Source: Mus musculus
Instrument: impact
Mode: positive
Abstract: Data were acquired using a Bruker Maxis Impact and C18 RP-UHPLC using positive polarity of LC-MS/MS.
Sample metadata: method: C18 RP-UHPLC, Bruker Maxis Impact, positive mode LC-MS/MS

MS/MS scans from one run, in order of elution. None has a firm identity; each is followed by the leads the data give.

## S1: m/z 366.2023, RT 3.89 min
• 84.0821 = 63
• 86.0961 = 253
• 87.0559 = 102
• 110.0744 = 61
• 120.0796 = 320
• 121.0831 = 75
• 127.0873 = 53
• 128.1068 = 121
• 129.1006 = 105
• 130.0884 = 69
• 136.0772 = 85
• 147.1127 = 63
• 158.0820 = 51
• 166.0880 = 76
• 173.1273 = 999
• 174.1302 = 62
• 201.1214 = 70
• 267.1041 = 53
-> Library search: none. Formula: undetermined. By mass alone: 147.1127 C6H15N2O2+, 128.1068 C7H14NO+, 86.0961 C5H12N+. Possible markers: 86.0961 (leucine or isoleucine immonium).

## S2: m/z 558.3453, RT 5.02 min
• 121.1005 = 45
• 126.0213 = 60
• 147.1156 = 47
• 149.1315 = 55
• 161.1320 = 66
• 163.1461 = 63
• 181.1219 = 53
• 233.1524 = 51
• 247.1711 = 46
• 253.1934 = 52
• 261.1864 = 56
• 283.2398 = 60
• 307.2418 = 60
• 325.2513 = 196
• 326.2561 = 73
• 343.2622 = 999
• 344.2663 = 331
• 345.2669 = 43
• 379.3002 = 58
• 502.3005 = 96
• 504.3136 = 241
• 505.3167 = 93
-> Ion formula probably C29H52NO7S+. Class: Steroids and steroid derivatives.
Possible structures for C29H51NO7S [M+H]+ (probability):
0.05 CC(CCCC(C)C1CCC2C3C(O)CC4CC(O)CCC4(C)C3CC(O)C12C)C(=O)NCCS(=O)(=O)O
0.05 CC(C)C(CS(=O)(=O)O)NC(=O)CCC(C)C1CCC2C3C(O)CC4CC(O)CCC4(C)C3CC(O)C12C
0.90 none of these
Annotated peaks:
121.1005 = C9H13+
126.0213 = C2H8NO3S+
147.1156 = C11H15+
149.1315 = C11H17+
161.1320 = C12H17+
181.1219 = C11H17O2+
233.1524 = C15H21O2+
247.1711 = C13H27O2S+
253.1934 = C19H25+
261.1864 = C14H29O2S+
283.2398 = C21H31+
343.2622 = C23H35O2+
379.3002 = C24H43OS+
504.3136 = C29H46NO4S+

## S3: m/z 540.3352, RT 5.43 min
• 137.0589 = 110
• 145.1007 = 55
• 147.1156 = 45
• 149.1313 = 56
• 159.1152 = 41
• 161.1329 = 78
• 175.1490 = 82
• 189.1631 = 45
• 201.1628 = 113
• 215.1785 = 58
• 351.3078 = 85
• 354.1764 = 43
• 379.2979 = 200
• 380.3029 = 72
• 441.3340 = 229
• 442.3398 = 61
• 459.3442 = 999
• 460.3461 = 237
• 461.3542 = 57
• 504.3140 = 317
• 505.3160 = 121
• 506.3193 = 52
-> Ion formula probably C29H50NO6S+. This spectrum alone may not be enough to confirm it.
Possible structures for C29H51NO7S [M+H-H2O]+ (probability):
0.16 CC(CCCC(C)C1CCC2C3C(O)CC4CC(O)CCC4(C)C3CC(O)C12C)C(=O)NCCS(=O)(=O)O
0.84 none of these
Annotated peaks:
137.0589 = C8H9O2+
145.1007 = C11H13+
147.1156 = C11H15+
149.1313 = C11H17+
161.1329 = C12H17+
189.1631 = C14H21+
201.1628 = C15H21+
215.1785 = C16H23+
351.3078 = C23H43S+
379.2979 = C27H39O+
441.3340 = C29H45O3+
459.3442 = C29H47O4+
504.3140 = C29H46NO4S+

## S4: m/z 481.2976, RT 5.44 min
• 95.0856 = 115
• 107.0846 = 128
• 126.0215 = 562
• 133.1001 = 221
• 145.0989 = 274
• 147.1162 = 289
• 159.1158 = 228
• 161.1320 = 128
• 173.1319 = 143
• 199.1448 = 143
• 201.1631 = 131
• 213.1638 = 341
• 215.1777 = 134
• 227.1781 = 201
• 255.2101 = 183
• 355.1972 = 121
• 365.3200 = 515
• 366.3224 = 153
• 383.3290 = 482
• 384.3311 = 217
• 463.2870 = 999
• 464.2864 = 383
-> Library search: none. Formula: undetermined. Losses from the precursor: H2O to 463.2870. By mass alone: 173.1319 C13H17+, 161.1320 C12H17+, 159.1158 C12H15+, 147.1162 C11H15+, 133.1001 C10H13+, 107.0846 C8H11+, 95.0856 C7H11+.

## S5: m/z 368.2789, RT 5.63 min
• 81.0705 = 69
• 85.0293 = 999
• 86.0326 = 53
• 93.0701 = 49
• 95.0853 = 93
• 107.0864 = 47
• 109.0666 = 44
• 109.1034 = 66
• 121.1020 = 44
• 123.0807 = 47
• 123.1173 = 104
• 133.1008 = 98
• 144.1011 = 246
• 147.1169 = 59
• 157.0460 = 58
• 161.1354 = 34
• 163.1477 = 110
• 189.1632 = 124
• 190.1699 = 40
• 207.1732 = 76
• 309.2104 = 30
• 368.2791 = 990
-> Ion formula probably C21H38NO4+. This spectrum alone may not be enough to confirm it.

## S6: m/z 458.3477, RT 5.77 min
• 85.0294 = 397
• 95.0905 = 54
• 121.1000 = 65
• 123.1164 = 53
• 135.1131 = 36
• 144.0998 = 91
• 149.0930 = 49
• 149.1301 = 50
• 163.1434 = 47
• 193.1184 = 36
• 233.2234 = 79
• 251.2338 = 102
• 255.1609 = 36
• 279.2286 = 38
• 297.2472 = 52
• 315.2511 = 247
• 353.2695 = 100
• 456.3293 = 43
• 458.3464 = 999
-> Ion formula C25H48NO6+; adduct and structure open. A better scan would help confirm this.

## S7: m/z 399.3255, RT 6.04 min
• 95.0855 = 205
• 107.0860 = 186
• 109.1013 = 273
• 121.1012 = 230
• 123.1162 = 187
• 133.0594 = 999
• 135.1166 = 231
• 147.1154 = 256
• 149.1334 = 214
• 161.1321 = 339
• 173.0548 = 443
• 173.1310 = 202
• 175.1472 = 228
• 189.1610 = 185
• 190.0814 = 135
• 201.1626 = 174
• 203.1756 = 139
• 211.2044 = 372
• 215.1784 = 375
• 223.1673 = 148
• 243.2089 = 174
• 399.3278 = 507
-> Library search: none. Formula: undetermined. By mass alone: 173.0548 C6H9N2O4+, 161.1321 C12H17+, 135.1166 C10H15+, 123.1162 C9H15+, 121.1012 C9H13+, 109.1013 C8H13+, 95.0855 C7H11+.
